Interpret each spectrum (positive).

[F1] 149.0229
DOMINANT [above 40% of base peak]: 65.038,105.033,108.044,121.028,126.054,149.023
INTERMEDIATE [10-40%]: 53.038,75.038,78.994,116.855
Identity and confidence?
The ion is C8H5O3+. The spectrum may be mixed. It comes off at 15.0 min. Collision energy 35.

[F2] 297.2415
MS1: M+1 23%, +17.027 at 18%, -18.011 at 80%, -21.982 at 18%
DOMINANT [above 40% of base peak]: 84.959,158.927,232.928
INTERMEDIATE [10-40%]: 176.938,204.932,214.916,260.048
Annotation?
Reads as inorganic or metal-containing ion. Estimated probability 0.80. It comes off at 15.0 min. Collision energy 35.

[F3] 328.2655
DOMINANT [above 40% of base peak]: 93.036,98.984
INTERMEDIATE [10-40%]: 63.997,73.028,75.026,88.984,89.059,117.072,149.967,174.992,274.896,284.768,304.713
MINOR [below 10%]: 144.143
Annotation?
No annotation. The spectrum may be mixed. It comes off at 15.0 min. Collision energy 35.

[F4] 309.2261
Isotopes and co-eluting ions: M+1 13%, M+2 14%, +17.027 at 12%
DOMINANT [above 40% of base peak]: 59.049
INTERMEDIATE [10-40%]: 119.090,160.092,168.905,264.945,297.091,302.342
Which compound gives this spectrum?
Tentatively PPG (5), CC(O)COC(C)COC(C)COC(C)COC(C)CO (C15H32O6, [M+H]+). Some main peaks are unassigned, so the spectrum may be mixed. It comes off at 14.8 min. Collision energy 35.

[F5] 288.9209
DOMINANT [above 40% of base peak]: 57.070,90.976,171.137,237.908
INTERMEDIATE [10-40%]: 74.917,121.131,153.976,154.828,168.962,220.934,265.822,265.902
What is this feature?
Unassigned. It comes off at 14.9 min. Collision energy 35.

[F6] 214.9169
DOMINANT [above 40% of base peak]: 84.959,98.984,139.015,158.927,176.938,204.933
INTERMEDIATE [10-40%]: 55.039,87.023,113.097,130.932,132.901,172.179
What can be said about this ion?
Reads as inorganic or metal-containing ion. Estimated probability 0.80. It comes off at 14.9 min. Collision energy 35.

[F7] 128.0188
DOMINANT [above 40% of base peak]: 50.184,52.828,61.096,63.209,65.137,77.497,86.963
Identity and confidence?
Reads as inorganic or metal-containing ion. This scan alone may not settle the call. Estimated probability 0.78. The spectrum may be mixed. It comes off at 15.0 min. Collision energy 35.

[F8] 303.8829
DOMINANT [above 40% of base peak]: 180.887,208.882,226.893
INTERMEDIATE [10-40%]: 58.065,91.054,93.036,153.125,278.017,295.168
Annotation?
Reads as inorganic or metal-containing ion. Estimated probability 0.80. It comes off at 14.9 min. Collision energy 35.

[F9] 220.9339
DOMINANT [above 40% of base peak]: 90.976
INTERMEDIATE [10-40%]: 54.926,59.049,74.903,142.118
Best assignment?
Reads as inorganic or metal-containing ion. Estimated probability 0.65. It comes off at 14.8 min. Collision energy 35.

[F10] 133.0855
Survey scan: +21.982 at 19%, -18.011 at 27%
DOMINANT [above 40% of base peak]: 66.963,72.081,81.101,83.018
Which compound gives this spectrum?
Best ion formula, uncertain: C6H13O3+. Some main peaks are unassigned, so the spectrum may be mixed. It comes off at 14.9 min. Collision energy 35.

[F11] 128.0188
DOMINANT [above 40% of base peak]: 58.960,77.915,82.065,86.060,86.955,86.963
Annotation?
Reads as inorganic or metal-containing ion. Estimated probability 0.80. The spectrum may be mixed. It comes off at 14.8 min. Collision energy 35.

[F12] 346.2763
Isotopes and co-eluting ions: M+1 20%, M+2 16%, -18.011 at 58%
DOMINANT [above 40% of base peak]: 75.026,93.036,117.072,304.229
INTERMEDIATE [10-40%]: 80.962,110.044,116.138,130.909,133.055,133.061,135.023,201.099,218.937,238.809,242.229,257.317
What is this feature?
Tentative formulas, best first: C19H40NO2S+ (49% of fragment height). Precursor loses C3H6 to 304.229. It comes off at 14.9 min. Collision energy 35.

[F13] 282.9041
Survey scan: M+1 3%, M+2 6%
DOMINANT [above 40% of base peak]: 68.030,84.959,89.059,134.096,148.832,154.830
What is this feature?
Reads as inorganic or metal-containing ion. This scan alone may not settle the call. Estimated probability 0.78. It comes off at 14.9 min. Collision energy 35.

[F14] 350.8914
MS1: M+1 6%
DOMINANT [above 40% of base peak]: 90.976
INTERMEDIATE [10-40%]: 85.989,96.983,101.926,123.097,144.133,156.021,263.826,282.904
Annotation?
Reads as inorganic or metal-containing ion. This scan alone may not settle the call. Estimated probability 0.78. It comes off at 14.9 min. Collision energy 35.

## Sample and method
Source: Homo sapiens
Acquired on: Obitrap ID-X Tribrid
Clinical group: deceased body donor
Material: tibial bone
Decomposition stage: Fresh
Method: HILIC, positive ESI, metabolomics
Time: 2-10 days (fresh, pre-placement)
Study: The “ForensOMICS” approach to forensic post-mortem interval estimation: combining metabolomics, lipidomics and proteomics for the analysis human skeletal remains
